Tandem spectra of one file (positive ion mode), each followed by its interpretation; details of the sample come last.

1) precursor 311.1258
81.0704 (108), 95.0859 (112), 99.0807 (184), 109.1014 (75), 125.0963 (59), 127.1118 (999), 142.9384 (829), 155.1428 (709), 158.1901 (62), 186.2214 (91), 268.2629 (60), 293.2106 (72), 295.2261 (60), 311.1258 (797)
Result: Fragments with one fitting formula: 127.1118 C8H15O+, 125.0963 C8H13O+, 109.1014 C8H13+, 99.0807 C6H11O+, 95.0859 C7H11+, 81.0704 C6H9+. No confident formula. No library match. Eluted at 297 s.

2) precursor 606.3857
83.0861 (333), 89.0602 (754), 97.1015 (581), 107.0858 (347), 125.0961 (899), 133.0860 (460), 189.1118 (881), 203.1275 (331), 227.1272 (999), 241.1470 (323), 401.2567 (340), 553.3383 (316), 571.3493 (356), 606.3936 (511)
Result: Neutral losses: H2O + NH3 to 571.3493. Fragments with one fitting formula: 125.0961 C8H13O+, 107.0858 C8H11+, 97.1015 C7H13+, 89.0602 C4H9O2+, 83.0861 C6H11+. Often a marker: 89.0602 (polyethylene glycol unit); isomers are possible. Candidate ion formulas, none certain: C30H56NO11+ 0.16. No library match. Eluted at 298 s.

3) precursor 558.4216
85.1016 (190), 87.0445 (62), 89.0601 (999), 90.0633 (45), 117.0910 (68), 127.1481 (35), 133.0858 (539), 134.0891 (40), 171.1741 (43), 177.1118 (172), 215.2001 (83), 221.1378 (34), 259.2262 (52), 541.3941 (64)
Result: Tentatively CCCCCCCCCOCCOCCOCCOCCOCCOCCOCCOCCOCCO (C27H56O10, [M+NH4]+). Eluted at 302 s.
Structure candidates for C27H56O10 [M+NH4]+, most likely first: CCCCCCCCCOCCOCCOCCOCCOCCOCCOCCOCCOCCO: 70%; not listed: 30%
Peak assignments: 85.1016 C6H13+; 87.0445 C4H7O2+; 89.0601 C4H9O2+; 117.0910 C6H13O2+; 171.1741 C11H23O+; 177.1118 C8H17O4+; 215.2001 C13H27O2+; 259.2262 C15H31O3+; 541.3941 C27H57O10+ (loss of NH3)

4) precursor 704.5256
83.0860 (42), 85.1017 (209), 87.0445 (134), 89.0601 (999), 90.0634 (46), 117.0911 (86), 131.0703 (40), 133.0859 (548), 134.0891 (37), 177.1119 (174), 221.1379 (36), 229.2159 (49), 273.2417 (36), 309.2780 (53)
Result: Fragments with one fitting formula: 117.0911 C6H13O2+, 89.0601 C4H9O2+, 87.0445 C4H7O2+, 85.1017 C6H13+. Often a marker: 89.0601 (polyethylene glycol unit); isomers are possible. No confident formula. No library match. Eluted at 310 s.

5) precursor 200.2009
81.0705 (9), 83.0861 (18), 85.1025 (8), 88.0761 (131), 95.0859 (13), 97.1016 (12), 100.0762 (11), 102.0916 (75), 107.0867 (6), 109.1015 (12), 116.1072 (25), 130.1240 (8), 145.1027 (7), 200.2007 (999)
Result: Likely Dodecanamide, CCCCCCCCCCCC(N)=O or a close isomer (C12H25NO, [M+H]+). Eluted at 308 s.
Structure candidates for C12H25NO [M+H]+, most likely first: Dodecanamide, CCCCCCCCCCCC(N)=O: 74%; not listed: 26%
Peak assignments: 81.0705 C6H9+ (loss of C6H17NO); 83.0861 C6H11+ (loss of C6H15NO); 88.0761 C4H10NO+ (loss of C8H16); 95.0859 C7H11+ (loss of C5H15NO); 97.1016 C7H13+ (loss of C5H13NO); 100.0762 C5H10NO+ (loss of C7H16); 102.0916 C5H12NO+ (loss of C7H14); 109.1015 C8H13+ (loss of C4H13NO); 116.1072 C6H14NO+ (loss of C6H12); 200.2007 precursor

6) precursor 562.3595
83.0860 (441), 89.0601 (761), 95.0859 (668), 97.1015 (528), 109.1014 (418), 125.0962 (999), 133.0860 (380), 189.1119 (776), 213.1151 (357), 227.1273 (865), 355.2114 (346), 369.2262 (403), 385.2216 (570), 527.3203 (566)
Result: Best ion formula, uncertain: C28H52NO10+. Eluted at 297 s.
Peak assignments: 83.0860 C6H11+; 89.0601 C4H9O2+; 95.0859 C7H11+; 97.1015 C7H13+; 109.1014 C8H13+; 125.0962 C8H13O+; 189.1119 C9H17O4+; 213.1151 C14H15NO+•; 227.1273 C12H19O4+; 355.2114 C19H31O6+; 369.2262 C20H33O6+ (loss of C8H19NO4); 385.2216 C20H33O7+ (loss of C8H19NO3); 527.3203 C28H47O9+ (loss of H2O + NH3)

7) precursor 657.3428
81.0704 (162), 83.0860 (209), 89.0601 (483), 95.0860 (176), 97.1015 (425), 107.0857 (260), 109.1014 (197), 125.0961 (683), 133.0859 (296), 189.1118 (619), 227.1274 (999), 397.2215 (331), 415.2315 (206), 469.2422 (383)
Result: Fragments with one fitting formula: 125.0961 C8H13O+, 109.1014 C8H13+, 107.0857 C8H11+, 97.1015 C7H13+, 95.0860 C7H11+, 89.0601 C4H9O2+, 83.0860 C6H11+, 81.0704 C6H9+. Often a marker: 89.0601 (polyethylene glycol unit); isomers are possible. No confident formula. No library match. Eluted at 299 s.

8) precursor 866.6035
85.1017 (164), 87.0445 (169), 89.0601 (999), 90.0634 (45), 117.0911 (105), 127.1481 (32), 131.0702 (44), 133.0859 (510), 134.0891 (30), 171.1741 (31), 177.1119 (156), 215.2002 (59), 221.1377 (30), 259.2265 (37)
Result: [M+NH4]+ of C41H84O17; a weak lead is CCCCCCCCCOCCOCCOCCOCCOCCOCCOCCOCCOCCOCCOCCOCCOCCOCCOCCOCCO or something close to it. Eluted at 301 s.
Structure candidates for C41H84O17 [M+NH4]+, most likely first: CCCCCCCCCOCCOCCOCCOCCOCCOCCOCCOCCOCCOCCOCCOCCOCCOCCOCCOCCO: 41%; not listed: 59%
Peak assignments: 85.1017 C6H13+; 87.0445 C4H7O2+; 89.0601 C4H9O2+; 117.0911 C6H13O2+; 131.0702 C6H11O3+; 177.1119 C8H17O4+; 215.2002 C13H27O2+

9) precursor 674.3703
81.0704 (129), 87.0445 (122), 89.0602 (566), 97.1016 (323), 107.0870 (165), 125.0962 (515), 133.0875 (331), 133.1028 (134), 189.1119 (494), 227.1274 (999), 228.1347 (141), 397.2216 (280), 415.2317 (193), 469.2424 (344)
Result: Fragments with one fitting formula: 125.0962 C8H13O+, 97.1016 C7H13+, 89.0602 C4H9O2+, 87.0445 C4H7O2+, 81.0704 C6H9+. Often a marker: 89.0602 (polyethylene glycol unit); isomers are possible. No confident formula. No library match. Eluted at 299 s.

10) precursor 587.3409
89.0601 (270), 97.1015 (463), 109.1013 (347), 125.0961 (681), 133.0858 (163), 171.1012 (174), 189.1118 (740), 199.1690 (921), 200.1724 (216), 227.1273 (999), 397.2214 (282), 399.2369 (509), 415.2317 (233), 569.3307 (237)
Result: Best ion formula, uncertain: C30H51O11+. Eluted at 305 s.
Peak assignments: 89.0601 C4H9O2+; 97.1015 C7H13+; 109.1013 C8H13+; 125.0961 C8H13O+; 171.1012 C9H15O3+; 189.1118 C9H17O4+; 199.1690 C12H23O2+; 227.1273 C12H19O4+; 397.2214 C21H33O7+ (loss of C9H18O4); 399.2369 C21H35O7+ (loss of C9H16O4); 415.2317 C21H35O8+ (loss of C9H16O3); 569.3307 C30H49O10+ (loss of H2O)

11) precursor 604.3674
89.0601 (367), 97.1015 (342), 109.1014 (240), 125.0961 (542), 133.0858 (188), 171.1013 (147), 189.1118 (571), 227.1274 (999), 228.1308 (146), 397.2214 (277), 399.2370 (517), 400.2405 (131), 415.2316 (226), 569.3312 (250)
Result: Best ion formula, uncertain: C30H54NO11+. Eluted at 306 s.
Peak assignments: 89.0601 C4H9O2+; 97.1015 C7H13+; 109.1014 C8H13+; 125.0961 C8H13O+; 171.1013 C9H15O3+; 189.1118 C9H17O4+; 227.1274 C12H19O4+; 397.2214 C21H33O7+; 399.2370 C21H35O7+; 415.2316 C21H35O8+ (loss of C9H19NO3); 569.3312 C30H49O10+ (loss of H2O + NH3)

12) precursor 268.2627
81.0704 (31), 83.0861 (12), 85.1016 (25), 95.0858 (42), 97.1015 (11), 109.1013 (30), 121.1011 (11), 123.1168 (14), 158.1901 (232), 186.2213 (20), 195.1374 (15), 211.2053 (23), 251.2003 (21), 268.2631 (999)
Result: Best ion formula, uncertain: C17H34NO+. Eluted at 299 s.
Peak assignments: 81.0704 C6H9+ (loss of C11H25NO); 83.0861 C6H11+ (loss of C11H23NO); 85.1016 C6H13+ (loss of C11H21NO); 95.0858 C7H11+ (loss of C10H23NO); 97.1015 C7H13+ (loss of C10H21NO); 109.1013 C8H13+ (loss of C9H21NO); 121.1011 C9H13+ (loss of C8H21NO); 123.1168 C9H15+ (loss of C8H19NO); 158.1901 C10H24N+ (loss of C7H10O); 186.2213 C12H28N+ (loss of C5H6O); 211.2053 C14H27O+ (loss of C3H7N); 268.2631 precursor

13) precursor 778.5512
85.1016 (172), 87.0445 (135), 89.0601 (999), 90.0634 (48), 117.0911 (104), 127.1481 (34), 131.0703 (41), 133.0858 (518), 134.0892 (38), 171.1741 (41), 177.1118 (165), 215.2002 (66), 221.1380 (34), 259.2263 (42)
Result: [M+NH4]+ of C37H76O15; a weak lead is CCCCCCCCCOCCOCCOCCOCCOCCOCCOCCOCCOCCOCCOCCOCCOCCOCCO or something close to it. Eluted at 302 s.
Structure candidates for C37H76O15 [M+NH4]+, most likely first: CCCCCCCCCOCCOCCOCCOCCOCCOCCOCCOCCOCCOCCOCCOCCOCCOCCO: 38%; not listed: 62%
Peak assignments: 85.1016 C6H13+; 87.0445 C4H7O2+; 89.0601 C4H9O2+; 117.0911 C6H13O2+; 131.0703 C6H11O3+; 171.1741 C11H23O+; 177.1118 C8H17O4+; 215.2002 C13H27O2+; 259.2263 C15H31O3+

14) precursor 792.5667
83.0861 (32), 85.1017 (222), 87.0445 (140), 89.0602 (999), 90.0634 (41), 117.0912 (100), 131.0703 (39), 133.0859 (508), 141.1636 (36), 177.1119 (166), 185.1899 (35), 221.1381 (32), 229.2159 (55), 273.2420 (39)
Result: [M+NH4]+ of C38H78O15; a weak lead is CCCCCCCCCCOCCOCCOCCOCCOCCOCCOCCOCCOCCOCCOCCOCCOCCOCCO or something close to it. Eluted at 311 s.
Structure candidates for C38H78O15 [M+NH4]+, most likely first: CCCCCCCCCCOCCOCCOCCOCCOCCOCCOCCOCCOCCOCCOCCOCCOCCOCCO: 69%; not listed: 31%
Peak assignments: 85.1017 C6H13+; 87.0445 C4H7O2+; 89.0602 C4H9O2+; 117.0912 C6H13O2+; 177.1119 C8H17O4+; 229.2159 C14H29O2+

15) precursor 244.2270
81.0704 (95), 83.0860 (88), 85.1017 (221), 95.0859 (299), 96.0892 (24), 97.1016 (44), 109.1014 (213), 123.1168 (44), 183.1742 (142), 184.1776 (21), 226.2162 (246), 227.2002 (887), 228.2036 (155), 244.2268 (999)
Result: [M+H]+ of C14H29NO2; a weak lead is N-(3-hydroxypropyl)undecanamide, CCCCCCCCCCC(=O)NCCCO or something close to it. Eluted at 298 s.
Structure candidates for C14H29NO2 [M+H]+, most likely first: N-lauroylethanolamine, CCCCCCCCCCCC(=O)NCCO: 30%; N-(3-hydroxypropyl)undecanamide, CCCCCCCCCCC(=O)NCCCO: 11%; 2-aminoethyl dodecanoate, CCCCCCCCCCCC(=O)OCCN: 5%; not listed: 54%
Peak assignments: 81.0704 C6H9+ (loss of C8H21NO2); 83.0860 C6H11+ (loss of C8H19NO2); 85.1017 C6H13+ (loss of C8H17NO2); 95.0859 C7H11+ (loss of C7H19NO2); 97.1016 C7H13+ (loss of C7H17NO2); 109.1014 C8H13+ (loss of C6H17NO2); 123.1168 C9H15+ (loss of C5H15NO2); 183.1742 C12H23O+ (loss of C2H7NO); 226.2162 C14H28NO+ (loss of H2O); 227.2002 C14H27O2+ (loss of NH3); 244.2268 precursor

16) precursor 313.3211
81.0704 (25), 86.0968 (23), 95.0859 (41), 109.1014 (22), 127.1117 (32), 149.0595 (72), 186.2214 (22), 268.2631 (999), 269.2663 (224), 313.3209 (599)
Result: Likely N-[3-(dimethylamino)propyl]tetradecanamide, CCCCCCCCCCCCCC(=O)NCCCN(C)C or a close isomer (C19H40N2O, [M+H]+). Eluted at 299 s.
Structure candidates for C19H40N2O [M+H]+, most likely first: N-[3-(dimethylamino)propyl]tetradecanamide, CCCCCCCCCCCCCC(=O)NCCCN(C)C: 80%; not listed: 20%
Peak assignments: 95.0859 C7H11+; 268.2631 C17H34NO+ (loss of C2H7N); 313.3209 precursor

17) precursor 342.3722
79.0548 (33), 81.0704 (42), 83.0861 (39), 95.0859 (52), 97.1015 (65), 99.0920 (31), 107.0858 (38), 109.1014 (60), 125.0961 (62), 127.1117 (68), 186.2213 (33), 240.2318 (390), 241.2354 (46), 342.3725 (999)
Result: Best ion formula, uncertain: C22H48NO+. Eluted at 299 s.

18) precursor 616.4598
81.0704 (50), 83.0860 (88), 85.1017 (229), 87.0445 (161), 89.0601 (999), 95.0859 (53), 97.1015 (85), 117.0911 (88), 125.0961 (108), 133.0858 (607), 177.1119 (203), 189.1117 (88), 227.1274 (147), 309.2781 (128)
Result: [M+NH4]+ of C30H62O11; a weak lead is CCCCCCCCCCOCCOCCOCCOCCOCCOCCOCCOCCOCCOCCO or something close to it. Class: Organooxygen compounds. Eluted at 307 s.
Structure candidates for C30H62O11 [M+NH4]+, most likely first: CCCCCCCCCCOCCOCCOCCOCCOCCOCCOCCOCCOCCOCCO: 35%; not listed: 65%
Peak assignments: 81.0704 C6H9+; 83.0860 C6H11+; 85.1017 C6H13+; 87.0445 C4H7O2+; 89.0601 C4H9O2+; 95.0859 C7H11+; 97.1015 C7H13+; 117.0911 C6H13O2+; 125.0961 C8H13O+; 177.1119 C8H17O4+; 189.1117 C9H17O4+; 227.1274 C12H19O4+; 309.2781 C20H37O2+

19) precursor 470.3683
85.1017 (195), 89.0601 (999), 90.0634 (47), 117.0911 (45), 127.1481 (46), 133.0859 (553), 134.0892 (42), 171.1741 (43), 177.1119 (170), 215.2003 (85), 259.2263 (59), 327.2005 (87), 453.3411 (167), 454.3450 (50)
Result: Tentatively CCCCCCCCCOCCOCCOCCOCCOCCOCCOCCO (C23H48O8, [M+NH4]+). Eluted at 304 s.
Structure candidates for C23H48O8 [M+NH4]+, most likely first: CCCCCCCCCOCCOCCOCCOCCOCCOCCOCCO: 62%; not listed: 38%
Peak assignments: 85.1017 C6H13+; 89.0601 C4H9O2+; 117.0911 C6H13O2+; 127.1481 C9H19+; 171.1741 C11H23O+; 177.1119 C8H17O4+; 215.2003 C13H27O2+; 327.2005 C14H31O8+ (loss of C9H21N); 453.3411 C23H49O8+ (loss of NH3)

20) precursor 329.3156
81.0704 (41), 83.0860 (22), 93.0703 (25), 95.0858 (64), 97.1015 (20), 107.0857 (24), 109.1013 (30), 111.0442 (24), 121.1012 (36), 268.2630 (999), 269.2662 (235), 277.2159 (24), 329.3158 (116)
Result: [M+H]+ of C19H40N2O2; a weak lead is N,N-dimethyl-3-(tetradecanoylamino)propan-1-amine oxide, CCCCCCCCCCCCCC(=O)NCCC[N+](C)(C)[O-] or something close to it. Eluted at 306 s.
Structure candidates for C19H40N2O2 [M+H]+, most likely first: N,N-dimethyl-3-(tetradecanoylamino)propan-1-amine oxide, CCCCCCCCCCCCCC(=O)NCCC[N+](C)(C)[O-]: 60%; not listed: 40%
Peak assignments: 81.0704 C6H9+; 95.0858 C7H11+; 268.2630 C17H34NO+ (loss of C2H7NO); 329.3158 precursor

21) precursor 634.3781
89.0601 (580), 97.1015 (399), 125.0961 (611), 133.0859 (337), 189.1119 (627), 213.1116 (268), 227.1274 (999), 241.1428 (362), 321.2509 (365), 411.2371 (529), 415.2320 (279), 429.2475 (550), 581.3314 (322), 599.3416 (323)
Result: Best ion formula, uncertain: C31H56NO12+. Eluted at 301 s.
Peak assignments: 89.0601 C4H9O2+; 97.1015 C7H13+; 125.0961 C8H13O+; 189.1119 C9H17O4+; 213.1116 C11H17O4+; 227.1274 C12H19O4+; 241.1428 C13H21O4+; 411.2371 C22H35O7+; 415.2320 C21H35O8+; 429.2475 C22H37O8+; 581.3314 C31H49O10+ (loss of 2 H2O + NH3); 599.3416 C31H51O11+ (loss of H2O + NH3)

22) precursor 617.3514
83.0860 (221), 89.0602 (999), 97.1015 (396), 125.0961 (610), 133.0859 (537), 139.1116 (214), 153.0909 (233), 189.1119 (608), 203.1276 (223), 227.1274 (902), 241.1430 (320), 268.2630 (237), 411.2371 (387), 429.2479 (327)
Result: Best ion formula, uncertain: C31H53O12+. Eluted at 300 s.
Peak assignments: 83.0860 C6H11+; 89.0602 C4H9O2+; 97.1015 C7H13+; 125.0961 C8H13O+; 139.1116 C9H15O+; 153.0909 C9H13O2+; 189.1119 C9H17O4+; 203.1276 C10H19O4+; 227.1274 C12H19O4+; 241.1430 C13H21O4+; 411.2371 C22H35O7+; 429.2479 C22H37O8+ (loss of C9H16O4)

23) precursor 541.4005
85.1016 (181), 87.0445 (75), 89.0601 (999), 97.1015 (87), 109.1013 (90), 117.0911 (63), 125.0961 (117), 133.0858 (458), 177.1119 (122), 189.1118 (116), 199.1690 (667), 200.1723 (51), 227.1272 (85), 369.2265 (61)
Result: Fragments with one fitting formula: 125.0961 C8H13O+, 117.0911 C6H13O2+, 109.1013 C8H13+, 97.1015 C7H13+, 89.0601 C4H9O2+, 87.0445 C4H7O2+, 85.1016 C6H13+. Often a marker: 89.0601 (polyethylene glycol unit); isomers are possible. No confident formula. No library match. Eluted at 304 s.

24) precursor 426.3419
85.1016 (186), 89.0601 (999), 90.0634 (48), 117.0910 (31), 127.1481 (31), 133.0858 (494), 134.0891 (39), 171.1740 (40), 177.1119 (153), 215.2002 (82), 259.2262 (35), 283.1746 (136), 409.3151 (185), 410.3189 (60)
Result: Tentatively CCCCCCCCCOCCOCCOCCOCCOCCOCCO (C21H44O7, [M+NH4]+). Eluted at 304 s.
Structure candidates for C21H44O7 [M+NH4]+, most likely first: CCCCCCCCCOCCOCCOCCOCCOCCOCCO: 66%; not listed: 34%
Peak assignments: 85.1016 C6H13+; 89.0601 C4H9O2+; 171.1740 C11H23O+; 177.1119 C8H17O4+; 215.2002 C13H27O2+; 283.1746 C12H27O7+ (loss of C9H21N); 409.3151 C21H45O7+ (loss of NH3)

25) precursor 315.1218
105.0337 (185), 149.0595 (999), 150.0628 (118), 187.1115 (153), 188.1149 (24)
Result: Likely Diethylene glycol dibenzoate, O=C(OCCOCCOC(=O)c1ccccc1)c1ccccc1 or a close isomer (C18H18O5, [M+H]+). Eluted at 308 s.
Structure candidates for C18H18O5 [M+H]+, most likely first: Diethylene glycol dibenzoate, O=C(OCCOCCOC(=O)c1ccccc1)c1ccccc1: 42%; not listed: 58%
Peak assignments: 105.0337 C7H5O+; 149.0595 C9H9O2+ (loss of C9H10O3); 187.1115 C13H15O+ (loss of C5H4O4)

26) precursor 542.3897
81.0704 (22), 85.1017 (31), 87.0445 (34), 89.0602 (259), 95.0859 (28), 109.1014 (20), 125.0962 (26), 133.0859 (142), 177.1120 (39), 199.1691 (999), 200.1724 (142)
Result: Likely CCCCCCCCCC(=O)OCCOCCOCCOCCOCCOCCOCCOCCO (C26H52O10, [M+NH4]+). Eluted at 307 s.
Structure candidates for C26H52O10 [M+NH4]+, most likely first: CCCCCCCCCC(=O)OCCOCCOCCOCCOCCOCCOCCOCCO: 71%; not listed: 29%
Peak assignments: 89.0602 C4H9O2+; 199.1691 C12H23O2+

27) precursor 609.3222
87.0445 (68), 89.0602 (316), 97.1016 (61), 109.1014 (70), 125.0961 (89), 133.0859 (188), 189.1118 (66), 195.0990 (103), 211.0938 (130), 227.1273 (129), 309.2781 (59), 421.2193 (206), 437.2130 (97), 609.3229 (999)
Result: Best ion formula, uncertain: C30H50NaO11+. Eluted at 306 s.
Peak assignments: 87.0445 C4H7O2+; 89.0602 C4H9O2+; 97.1016 C7H13+; 109.1014 C8H13+; 125.0961 C8H13O+; 189.1118 C9H17O4+; 195.0990 C9H16NaO3+; 211.0938 C9H16NaO4+; 227.1273 C12H19O4+; 309.2781 C20H37O2+; 421.2193 C21H34NaO7+ (loss of C9H16O4); 437.2130 C21H34NaO8+ (loss of C9H16O3); 609.3229 precursor

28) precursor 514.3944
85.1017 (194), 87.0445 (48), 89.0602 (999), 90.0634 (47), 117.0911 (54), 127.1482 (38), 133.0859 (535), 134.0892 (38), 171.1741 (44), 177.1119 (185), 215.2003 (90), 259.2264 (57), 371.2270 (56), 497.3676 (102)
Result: Tentatively CCCCCCCCCOCCOCCOCCOCCOCCOCCOCCOCCO (C25H52O9, [M+NH4]+). Eluted at 303 s.
Structure candidates for C25H52O9 [M+NH4]+, most likely first: CCCCCCCCCOCCOCCOCCOCCOCCOCCOCCOCCO: 65%; not listed: 35%
Peak assignments: 85.1017 C6H13+; 87.0445 C4H7O2+; 89.0602 C4H9O2+; 117.0911 C6H13O2+; 171.1741 C11H23O+; 177.1119 C8H17O4+; 215.2003 C13H27O2+; 259.2264 C15H31O3+; 371.2270 C16H35O9+ (loss of C9H21N); 497.3676 C25H53O9+ (loss of NH3)

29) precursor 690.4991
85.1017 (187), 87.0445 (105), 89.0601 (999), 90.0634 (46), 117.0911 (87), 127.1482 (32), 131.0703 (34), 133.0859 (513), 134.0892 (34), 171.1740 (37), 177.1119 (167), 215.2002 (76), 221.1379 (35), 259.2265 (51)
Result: Tentatively CCCCCCCCCOCCOCCOCCOCCOCCOCCOCCOCCOCCOCCOCCOCCO (C33H68O13, [M+NH4]+). Eluted at 302 s.
Structure candidates for C33H68O13 [M+NH4]+, most likely first: CCCCCCCCCOCCOCCOCCOCCOCCOCCOCCOCCOCCOCCOCCOCCO: 52%; not listed: 48%
Peak assignments: 85.1017 C6H13+; 87.0445 C4H7O2+; 89.0601 C4H9O2+; 117.0911 C6H13O2+; 177.1119 C8H17O4+; 215.2002 C13H27O2+; 259.2265 C15H31O3+

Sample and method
Source given for the study: environmental samples
Acquired on: Q Exactive
Setting: roommates apartment
Extract: 50% ethanol swab
Material: surface swab
Title: MS Human Habitat Group 4
Accession: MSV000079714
